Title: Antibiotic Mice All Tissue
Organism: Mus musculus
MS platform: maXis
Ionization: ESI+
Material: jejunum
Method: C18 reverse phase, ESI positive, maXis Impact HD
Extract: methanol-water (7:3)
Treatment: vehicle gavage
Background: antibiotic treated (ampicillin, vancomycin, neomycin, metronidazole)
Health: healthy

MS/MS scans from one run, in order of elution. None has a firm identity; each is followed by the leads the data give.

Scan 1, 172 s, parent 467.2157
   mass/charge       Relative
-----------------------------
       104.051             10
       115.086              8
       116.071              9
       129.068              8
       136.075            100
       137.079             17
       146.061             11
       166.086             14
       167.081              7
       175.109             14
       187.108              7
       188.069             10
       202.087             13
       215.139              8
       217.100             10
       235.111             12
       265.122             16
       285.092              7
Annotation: By mass alone: 116.071 C5H10NO2+, 115.086 C5H11N2O+. No confident formula. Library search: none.

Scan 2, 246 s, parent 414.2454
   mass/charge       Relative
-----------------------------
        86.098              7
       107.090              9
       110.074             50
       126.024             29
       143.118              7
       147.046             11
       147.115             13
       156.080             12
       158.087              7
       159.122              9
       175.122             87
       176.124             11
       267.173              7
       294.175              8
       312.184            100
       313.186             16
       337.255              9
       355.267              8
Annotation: By mass alone: 86.098 C5H12N+. No confident formula. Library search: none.

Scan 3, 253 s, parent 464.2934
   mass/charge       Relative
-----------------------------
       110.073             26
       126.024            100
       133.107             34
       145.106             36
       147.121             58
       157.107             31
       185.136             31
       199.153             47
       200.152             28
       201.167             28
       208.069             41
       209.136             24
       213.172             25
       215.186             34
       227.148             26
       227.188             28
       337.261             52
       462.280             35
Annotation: No confident formula. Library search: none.

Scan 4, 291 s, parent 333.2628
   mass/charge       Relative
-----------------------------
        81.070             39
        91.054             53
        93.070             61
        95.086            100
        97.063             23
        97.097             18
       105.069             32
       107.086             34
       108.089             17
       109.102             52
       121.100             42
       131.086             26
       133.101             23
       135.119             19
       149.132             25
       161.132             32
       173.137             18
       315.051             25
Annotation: Tentative formulas, best first: C18H37O5+, score 0.51. If right, neutral C18H36O5, [M+H]+. Under C18H37O5+: fragment formulas: 161.132 C12H17+, 149.132 C11H17+, 133.101 C10H13+, 131.086 C10H11+, 121.100 C9H13+, 109.102 C8H13+, 107.086 C8H11+, 105.069 C8H9+, 97.063 C6H9O+, 95.086 C7H11+, 93.070 C7H9+, 91.054 C7H7+, 81.070 C6H9+. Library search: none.

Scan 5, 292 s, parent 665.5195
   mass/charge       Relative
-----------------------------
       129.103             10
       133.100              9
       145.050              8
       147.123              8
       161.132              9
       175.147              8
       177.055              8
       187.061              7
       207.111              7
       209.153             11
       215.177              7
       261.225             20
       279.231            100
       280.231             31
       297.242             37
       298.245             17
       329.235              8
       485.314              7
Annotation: By mass alone: 147.123 C5H15N4O+. No confident formula. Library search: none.

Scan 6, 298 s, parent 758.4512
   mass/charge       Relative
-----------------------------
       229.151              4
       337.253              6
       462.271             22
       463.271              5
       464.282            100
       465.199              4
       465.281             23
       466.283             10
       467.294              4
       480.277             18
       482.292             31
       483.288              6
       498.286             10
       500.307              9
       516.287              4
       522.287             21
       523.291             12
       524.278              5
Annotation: Tentative formulas, best first: C42H64NO11+, score 0.20. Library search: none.

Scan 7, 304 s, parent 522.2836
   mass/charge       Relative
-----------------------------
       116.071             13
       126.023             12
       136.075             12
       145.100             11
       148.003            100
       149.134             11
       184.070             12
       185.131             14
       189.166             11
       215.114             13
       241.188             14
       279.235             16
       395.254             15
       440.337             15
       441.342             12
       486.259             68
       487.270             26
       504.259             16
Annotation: Best ion formula, uncertain: C26H45NNaO6S+.
Assigned peaks: 279.235 = C18H31O2+; 149.134 = C11H17+; 126.023 = C2H8NO3S+; 116.071 = C5H10NO2+

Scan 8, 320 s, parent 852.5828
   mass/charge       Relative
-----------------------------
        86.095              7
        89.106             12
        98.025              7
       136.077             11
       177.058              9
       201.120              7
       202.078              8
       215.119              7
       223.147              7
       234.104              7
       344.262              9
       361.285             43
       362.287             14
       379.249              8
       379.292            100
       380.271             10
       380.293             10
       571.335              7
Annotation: By mass alone: 98.025 C4H4NO2+, 89.106 C4H13N2+, 86.095 C5H12N+. No confident formula. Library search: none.

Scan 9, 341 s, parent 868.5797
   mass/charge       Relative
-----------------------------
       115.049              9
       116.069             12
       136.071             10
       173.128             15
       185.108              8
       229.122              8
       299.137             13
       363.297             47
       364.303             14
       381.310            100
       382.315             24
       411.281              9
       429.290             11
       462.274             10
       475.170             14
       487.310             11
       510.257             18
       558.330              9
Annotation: By mass alone: 116.069 C5H10NO2+, 115.049 C4H7N2O2+. No confident formula. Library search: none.

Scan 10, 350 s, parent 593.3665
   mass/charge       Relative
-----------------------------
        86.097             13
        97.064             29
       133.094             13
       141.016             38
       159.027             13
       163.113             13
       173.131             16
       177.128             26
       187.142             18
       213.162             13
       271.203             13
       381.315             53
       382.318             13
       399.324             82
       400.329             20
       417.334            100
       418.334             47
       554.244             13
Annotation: Precursor loses C6H8O6 to 417.334. By mass alone: 86.097 C5H12N+. No confident formula. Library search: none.

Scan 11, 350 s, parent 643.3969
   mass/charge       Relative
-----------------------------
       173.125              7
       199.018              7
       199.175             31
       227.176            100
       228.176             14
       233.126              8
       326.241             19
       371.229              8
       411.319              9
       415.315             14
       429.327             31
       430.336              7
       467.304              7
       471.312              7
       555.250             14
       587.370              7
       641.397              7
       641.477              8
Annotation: Best ion formula, uncertain: C34H57O11+. The selected precursor is its M+2 isotope peak.

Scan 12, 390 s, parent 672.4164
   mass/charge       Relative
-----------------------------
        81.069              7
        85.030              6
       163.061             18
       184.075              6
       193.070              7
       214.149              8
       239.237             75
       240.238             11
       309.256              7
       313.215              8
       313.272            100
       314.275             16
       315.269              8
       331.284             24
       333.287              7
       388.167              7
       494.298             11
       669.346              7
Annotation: Best ion formula, uncertain: C31H62NO14+.
Assigned peaks: 494.298 = C23H44NO10+; 331.284 = C19H39O4+; 315.269 = C22H35O+; 313.272 = C19H37O3+; 313.215 = C21H29O2+; 309.256 = C23H33+; 239.237 = C16H31O+; 193.070 = C7H13O6+; 184.075 = C12H10NO+; 163.061 = C6H11O5+; 81.069 = C6H9+

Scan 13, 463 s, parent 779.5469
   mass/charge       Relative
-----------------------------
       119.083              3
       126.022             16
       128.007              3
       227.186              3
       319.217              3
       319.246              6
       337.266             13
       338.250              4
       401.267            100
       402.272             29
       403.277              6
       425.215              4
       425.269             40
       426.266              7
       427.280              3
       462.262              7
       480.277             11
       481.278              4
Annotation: C46H76NaO8+; most likely C23H38O4 as [2M+Na]+. No structure assigned. This ion alone may not settle the call.
